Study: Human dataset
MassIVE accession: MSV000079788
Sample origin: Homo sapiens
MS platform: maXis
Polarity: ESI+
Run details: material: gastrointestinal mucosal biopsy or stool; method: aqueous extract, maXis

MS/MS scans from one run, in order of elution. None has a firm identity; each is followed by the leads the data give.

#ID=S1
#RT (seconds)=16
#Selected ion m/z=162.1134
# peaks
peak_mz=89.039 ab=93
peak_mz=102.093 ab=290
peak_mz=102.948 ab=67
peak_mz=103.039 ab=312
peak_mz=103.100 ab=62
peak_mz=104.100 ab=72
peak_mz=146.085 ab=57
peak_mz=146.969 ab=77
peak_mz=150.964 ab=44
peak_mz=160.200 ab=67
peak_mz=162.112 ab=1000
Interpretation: Tentative composition C7H16NO3+.
Peaks:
  102.093: C5H12NO+ (C2H4O2 lost)
  103.039: C4H7O3+ (C3H9N lost)
  162.112: C7H16NO3+ precursor

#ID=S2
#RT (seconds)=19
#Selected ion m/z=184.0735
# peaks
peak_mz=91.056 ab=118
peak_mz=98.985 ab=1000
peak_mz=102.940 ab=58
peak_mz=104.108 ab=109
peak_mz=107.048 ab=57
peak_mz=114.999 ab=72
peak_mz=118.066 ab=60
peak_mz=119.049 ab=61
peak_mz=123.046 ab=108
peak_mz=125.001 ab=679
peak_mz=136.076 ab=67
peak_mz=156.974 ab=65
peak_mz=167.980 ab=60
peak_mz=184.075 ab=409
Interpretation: The ion is C5H15NO4P+. This scan alone may not settle the call.
Peaks:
  98.985: H4O4P+ (C5H11N lost)
  104.108: C5H14NO+ (HPO3 lost)
  125.001: C2H6O4P+ (C3H9N lost)
  184.075: C5H15NO4P+ precursor

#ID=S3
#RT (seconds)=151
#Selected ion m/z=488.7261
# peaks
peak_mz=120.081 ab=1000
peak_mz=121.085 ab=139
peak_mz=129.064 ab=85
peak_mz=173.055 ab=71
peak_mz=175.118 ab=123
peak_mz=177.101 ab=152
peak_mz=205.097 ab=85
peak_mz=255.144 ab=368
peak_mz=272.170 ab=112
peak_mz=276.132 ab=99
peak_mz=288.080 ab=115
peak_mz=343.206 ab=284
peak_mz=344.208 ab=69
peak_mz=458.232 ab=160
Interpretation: Low-mass fragments fit 173.055 C6H9N2O4+, 120.081 C8H10N+. Possible markers: 120.081 (phenylalanine immonium). No formula scored well. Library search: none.

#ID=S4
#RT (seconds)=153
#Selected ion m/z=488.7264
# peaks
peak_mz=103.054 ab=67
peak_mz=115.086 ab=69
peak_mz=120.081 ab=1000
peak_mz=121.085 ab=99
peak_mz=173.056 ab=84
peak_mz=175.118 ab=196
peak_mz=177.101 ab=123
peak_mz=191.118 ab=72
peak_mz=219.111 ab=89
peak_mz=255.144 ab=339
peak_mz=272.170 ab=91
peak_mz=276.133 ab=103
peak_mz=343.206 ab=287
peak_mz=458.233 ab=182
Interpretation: Low-mass fragments fit 120.081 C8H10N+, 115.086 C5H11N2O+. Possible markers: 120.081 (phenylalanine immonium). No formula scored well. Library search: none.

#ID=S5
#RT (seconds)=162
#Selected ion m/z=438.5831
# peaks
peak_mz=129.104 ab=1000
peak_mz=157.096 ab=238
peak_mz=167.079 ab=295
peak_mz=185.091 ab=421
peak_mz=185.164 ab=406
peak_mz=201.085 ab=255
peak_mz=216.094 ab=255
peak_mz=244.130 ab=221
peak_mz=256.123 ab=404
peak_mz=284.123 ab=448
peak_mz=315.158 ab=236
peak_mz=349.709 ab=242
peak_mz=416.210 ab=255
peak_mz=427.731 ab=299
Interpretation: Low-mass fragments fit 129.104 C6H13N2O+. No formula scored well. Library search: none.

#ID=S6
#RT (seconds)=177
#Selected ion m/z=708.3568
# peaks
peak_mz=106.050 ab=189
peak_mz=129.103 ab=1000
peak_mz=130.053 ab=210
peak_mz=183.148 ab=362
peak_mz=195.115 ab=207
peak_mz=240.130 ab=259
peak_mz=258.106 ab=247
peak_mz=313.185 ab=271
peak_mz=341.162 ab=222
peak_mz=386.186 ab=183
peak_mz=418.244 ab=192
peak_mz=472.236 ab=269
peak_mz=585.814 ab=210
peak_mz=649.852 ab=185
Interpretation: Low-mass fragments fit 106.050 C3H8NO3+. No formula scored well. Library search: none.

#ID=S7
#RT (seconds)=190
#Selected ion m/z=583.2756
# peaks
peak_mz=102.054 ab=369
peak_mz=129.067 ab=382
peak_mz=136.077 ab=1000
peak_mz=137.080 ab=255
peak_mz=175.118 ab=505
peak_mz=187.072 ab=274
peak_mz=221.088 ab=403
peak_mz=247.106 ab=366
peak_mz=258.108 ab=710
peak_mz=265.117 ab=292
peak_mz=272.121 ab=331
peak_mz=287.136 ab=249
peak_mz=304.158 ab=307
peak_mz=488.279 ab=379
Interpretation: Low-mass fragments fit 136.077 C8H10NO+, 102.054 C4H8NO2+. Possible markers: 136.077 (tyrosine immonium). No formula scored well. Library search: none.

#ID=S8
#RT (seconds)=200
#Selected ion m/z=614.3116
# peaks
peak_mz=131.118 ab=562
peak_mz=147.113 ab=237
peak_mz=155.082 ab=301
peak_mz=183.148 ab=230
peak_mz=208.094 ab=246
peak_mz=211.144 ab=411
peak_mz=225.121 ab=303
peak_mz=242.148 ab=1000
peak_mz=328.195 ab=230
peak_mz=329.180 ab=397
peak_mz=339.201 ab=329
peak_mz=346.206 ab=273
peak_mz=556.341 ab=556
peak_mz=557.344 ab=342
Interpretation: No formula scored well. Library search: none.

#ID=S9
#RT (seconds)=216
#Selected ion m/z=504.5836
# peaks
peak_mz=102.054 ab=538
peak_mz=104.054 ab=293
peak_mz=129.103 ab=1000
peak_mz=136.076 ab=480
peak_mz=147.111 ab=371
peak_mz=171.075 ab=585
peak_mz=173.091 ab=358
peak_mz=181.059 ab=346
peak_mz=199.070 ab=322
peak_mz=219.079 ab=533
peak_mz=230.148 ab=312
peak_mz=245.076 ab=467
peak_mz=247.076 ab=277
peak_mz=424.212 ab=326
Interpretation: Low-mass fragments fit 102.054 C4H8NO2+. No formula scored well. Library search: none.

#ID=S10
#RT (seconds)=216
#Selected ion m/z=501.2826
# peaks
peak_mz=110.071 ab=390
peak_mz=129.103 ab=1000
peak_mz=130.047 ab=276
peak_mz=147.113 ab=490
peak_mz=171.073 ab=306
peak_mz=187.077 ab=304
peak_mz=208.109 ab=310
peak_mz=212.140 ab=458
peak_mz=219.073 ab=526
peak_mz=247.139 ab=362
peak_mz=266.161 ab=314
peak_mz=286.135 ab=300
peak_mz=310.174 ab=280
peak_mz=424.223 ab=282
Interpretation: Low-mass fragments fit 147.113 C6H15N2O2+. No formula scored well. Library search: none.

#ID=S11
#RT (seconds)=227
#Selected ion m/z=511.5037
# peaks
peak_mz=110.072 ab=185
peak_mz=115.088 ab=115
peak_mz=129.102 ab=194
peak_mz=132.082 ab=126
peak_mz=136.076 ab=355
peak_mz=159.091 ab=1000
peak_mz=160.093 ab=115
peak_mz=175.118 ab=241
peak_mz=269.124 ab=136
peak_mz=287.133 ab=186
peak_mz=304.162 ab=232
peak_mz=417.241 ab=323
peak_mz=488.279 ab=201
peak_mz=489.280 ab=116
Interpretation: Low-mass fragments fit 132.082 C9H10N+. No formula scored well. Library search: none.

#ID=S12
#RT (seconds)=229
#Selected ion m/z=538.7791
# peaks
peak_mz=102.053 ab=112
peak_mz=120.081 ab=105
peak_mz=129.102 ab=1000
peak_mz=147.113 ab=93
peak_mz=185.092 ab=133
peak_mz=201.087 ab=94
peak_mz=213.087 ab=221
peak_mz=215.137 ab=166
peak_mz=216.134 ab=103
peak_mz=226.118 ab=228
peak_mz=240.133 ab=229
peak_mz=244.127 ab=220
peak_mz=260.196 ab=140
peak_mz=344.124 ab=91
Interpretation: Low-mass fragments fit 120.081 C8H10N+. No formula scored well. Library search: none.

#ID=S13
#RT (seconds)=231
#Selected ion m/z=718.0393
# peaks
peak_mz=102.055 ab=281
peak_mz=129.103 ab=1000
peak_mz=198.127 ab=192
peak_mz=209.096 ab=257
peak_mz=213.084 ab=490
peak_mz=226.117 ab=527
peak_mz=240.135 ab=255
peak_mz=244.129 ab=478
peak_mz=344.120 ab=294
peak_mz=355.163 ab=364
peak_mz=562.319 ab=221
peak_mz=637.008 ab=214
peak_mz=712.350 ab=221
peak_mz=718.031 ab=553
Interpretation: Low-mass fragments fit 102.055 C4H8NO2+. No formula scored well. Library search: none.

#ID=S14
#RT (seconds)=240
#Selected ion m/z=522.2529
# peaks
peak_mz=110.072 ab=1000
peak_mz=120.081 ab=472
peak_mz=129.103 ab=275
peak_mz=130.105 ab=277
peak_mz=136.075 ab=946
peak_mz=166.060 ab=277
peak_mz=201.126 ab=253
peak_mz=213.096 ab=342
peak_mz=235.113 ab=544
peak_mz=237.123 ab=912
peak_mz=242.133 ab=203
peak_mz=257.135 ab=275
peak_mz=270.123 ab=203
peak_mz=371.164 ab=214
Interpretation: Low-mass fragments fit 120.081 C8H10N+. Possible markers: 120.081 (phenylalanine immonium). No formula scored well. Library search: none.

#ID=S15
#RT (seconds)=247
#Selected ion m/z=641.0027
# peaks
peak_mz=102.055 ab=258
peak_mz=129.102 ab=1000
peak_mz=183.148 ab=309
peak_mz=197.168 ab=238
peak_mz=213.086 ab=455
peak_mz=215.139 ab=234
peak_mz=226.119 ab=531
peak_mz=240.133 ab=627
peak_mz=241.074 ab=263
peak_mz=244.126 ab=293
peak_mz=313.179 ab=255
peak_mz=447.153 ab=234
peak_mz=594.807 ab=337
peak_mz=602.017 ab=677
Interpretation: Low-mass fragments fit 102.055 C4H8NO2+. No formula scored well. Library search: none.

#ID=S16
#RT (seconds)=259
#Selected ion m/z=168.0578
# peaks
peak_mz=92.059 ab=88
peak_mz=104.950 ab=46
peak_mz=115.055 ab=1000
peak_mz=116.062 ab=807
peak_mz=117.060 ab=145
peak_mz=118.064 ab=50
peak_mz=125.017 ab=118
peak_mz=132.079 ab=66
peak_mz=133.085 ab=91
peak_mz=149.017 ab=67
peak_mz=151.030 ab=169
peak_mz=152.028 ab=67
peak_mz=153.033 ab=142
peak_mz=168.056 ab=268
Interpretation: Tentative composition C9H11ClN+. Another ion of the same compound would help confirm this.

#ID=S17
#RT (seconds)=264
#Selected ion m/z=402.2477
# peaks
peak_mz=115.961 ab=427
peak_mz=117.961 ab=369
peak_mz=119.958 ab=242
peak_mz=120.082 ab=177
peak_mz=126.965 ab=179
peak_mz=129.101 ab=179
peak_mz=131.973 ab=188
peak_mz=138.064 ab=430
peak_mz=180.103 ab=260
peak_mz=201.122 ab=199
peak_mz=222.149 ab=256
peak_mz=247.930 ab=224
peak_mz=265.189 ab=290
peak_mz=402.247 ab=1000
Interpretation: Likely O=C1CC2(CCCC2)CC(=O)N1CCCCN1CCN(c2ncc(O)cn2)CC1 (C21H31N5O3, [M+H]+). Much of the strong signal is not assigned to this ion.

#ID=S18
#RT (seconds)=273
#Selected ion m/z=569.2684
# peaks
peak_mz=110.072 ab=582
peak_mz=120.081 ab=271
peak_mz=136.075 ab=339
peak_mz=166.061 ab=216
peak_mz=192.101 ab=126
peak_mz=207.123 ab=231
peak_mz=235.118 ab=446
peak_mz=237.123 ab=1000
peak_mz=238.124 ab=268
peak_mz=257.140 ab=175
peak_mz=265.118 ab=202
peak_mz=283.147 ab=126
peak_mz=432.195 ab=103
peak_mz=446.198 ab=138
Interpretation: Low-mass fragments fit 120.081 C8H10N+. Possible markers: 120.081 (phenylalanine immonium). No formula scored well. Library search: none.

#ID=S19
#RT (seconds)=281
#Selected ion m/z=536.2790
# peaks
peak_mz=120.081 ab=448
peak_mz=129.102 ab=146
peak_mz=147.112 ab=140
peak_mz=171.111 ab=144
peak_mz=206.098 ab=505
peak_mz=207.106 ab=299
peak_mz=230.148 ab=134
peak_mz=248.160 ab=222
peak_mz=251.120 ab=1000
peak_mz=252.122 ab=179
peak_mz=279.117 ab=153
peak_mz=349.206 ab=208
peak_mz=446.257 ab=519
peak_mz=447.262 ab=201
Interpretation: Low-mass fragments fit 147.112 C6H15N2O2+, 120.081 C8H10N+. Possible markers: 120.081 (phenylalanine immonium). No formula scored well. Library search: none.

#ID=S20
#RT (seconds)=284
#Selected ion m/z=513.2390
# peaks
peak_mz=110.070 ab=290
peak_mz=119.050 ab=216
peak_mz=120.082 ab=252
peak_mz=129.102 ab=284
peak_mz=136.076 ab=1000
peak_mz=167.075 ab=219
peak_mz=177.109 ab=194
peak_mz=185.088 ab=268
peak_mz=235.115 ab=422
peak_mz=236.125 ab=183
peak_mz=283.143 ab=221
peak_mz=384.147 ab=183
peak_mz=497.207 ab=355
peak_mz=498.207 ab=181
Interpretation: Low-mass fragments fit 120.082 C8H10N+. Possible markers: 120.082 (phenylalanine immonium). No formula scored well. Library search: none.

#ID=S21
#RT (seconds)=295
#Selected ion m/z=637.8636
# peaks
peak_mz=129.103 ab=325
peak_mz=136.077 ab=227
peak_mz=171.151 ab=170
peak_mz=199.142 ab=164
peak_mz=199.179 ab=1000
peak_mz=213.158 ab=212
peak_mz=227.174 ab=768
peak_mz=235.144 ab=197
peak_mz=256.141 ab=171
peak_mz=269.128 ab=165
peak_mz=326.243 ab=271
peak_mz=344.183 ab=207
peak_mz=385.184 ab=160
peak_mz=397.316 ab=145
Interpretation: Low-mass fragments fit 171.151 C9H19N2O+, 136.077 C8H10NO+. Possible markers: 136.077 (tyrosine immonium). No formula scored well. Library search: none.

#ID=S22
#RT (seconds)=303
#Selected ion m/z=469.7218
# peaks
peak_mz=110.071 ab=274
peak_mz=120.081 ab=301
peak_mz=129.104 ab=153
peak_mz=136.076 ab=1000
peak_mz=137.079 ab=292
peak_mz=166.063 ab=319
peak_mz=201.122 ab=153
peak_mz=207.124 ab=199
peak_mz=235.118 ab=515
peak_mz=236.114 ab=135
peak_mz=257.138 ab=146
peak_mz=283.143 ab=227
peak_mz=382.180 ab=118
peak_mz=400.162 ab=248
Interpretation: Low-mass fragments fit 120.081 C8H10N+. Possible markers: 120.081 (phenylalanine immonium). No formula scored well. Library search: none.

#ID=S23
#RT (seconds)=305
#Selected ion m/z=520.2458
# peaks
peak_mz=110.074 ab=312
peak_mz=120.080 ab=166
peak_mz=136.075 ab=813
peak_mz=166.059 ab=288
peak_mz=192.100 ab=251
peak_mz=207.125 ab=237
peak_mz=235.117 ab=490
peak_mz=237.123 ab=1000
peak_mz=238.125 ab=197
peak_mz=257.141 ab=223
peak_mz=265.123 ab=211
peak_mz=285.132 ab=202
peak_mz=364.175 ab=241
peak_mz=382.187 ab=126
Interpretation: No formula scored well. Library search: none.

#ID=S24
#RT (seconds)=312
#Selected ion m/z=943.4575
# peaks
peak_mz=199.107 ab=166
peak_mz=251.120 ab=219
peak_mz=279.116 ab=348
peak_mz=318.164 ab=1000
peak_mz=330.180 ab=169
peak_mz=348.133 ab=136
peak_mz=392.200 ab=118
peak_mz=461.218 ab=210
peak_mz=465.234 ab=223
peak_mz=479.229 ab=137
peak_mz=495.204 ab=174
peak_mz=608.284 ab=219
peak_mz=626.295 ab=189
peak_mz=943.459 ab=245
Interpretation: Tentative composition C45H67N8O12S+.

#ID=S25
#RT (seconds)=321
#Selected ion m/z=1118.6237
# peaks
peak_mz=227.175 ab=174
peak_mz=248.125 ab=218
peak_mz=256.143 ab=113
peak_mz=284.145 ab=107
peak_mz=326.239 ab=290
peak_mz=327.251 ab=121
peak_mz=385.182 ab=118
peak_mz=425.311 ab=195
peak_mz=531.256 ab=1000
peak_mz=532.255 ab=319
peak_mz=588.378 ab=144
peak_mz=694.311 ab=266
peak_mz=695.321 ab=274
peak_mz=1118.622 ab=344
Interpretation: No formula scored well. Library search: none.

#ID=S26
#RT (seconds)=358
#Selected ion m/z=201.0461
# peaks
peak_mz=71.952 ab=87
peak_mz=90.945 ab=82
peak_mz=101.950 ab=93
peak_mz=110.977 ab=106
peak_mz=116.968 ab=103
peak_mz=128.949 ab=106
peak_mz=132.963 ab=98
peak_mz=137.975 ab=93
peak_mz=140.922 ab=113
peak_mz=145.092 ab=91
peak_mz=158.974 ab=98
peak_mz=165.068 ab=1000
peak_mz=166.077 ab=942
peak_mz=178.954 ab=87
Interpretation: Tentative composition C13H10Cl+.

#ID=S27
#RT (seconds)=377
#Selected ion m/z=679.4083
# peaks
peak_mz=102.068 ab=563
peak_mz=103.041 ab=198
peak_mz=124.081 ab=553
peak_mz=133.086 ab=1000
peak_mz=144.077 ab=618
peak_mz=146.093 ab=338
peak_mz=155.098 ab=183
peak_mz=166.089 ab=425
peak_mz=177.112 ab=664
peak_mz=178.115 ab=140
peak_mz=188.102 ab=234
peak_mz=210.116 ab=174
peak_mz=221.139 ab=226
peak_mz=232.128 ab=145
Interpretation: [M+H]+ of C30H62O16; a weak lead is HO-PEG15-OH, OCCOCCOCCOCCOCCOCCOCCOCCOCCOCCOCCOCCOCCOCCOCCO or something close to it. The call may need more than this one scan.
Structure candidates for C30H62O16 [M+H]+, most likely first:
  HO-PEG15-OH, OCCOCCOCCOCCOCCOCCOCCOCCOCCOCCOCCOCCOCCOCCOCCO: 33%
  not listed: 67%
Peaks:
  133.086: C6H13O3+
  177.112: C8H17O4+
  221.139: C10H21O5+

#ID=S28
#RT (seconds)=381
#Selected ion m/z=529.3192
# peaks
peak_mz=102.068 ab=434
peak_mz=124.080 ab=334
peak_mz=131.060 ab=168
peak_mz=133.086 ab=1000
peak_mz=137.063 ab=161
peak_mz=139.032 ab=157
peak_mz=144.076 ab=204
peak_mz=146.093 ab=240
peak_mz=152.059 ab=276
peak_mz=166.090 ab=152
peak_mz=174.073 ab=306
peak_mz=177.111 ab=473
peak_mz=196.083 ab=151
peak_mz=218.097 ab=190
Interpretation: Tentative composition C24H49O12+. Another ion of the same compound would help confirm this. Much of the strong signal is not assigned to this ion.

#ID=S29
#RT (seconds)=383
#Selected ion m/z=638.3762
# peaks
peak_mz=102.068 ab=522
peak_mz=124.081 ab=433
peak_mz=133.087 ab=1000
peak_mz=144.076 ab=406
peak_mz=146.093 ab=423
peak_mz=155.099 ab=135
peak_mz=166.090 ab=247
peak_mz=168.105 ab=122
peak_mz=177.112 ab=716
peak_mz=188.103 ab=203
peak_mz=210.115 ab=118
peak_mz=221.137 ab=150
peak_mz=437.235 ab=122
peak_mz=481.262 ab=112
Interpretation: Low-mass fragments fit 144.076 C5H10N3O2+. No formula scored well. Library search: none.
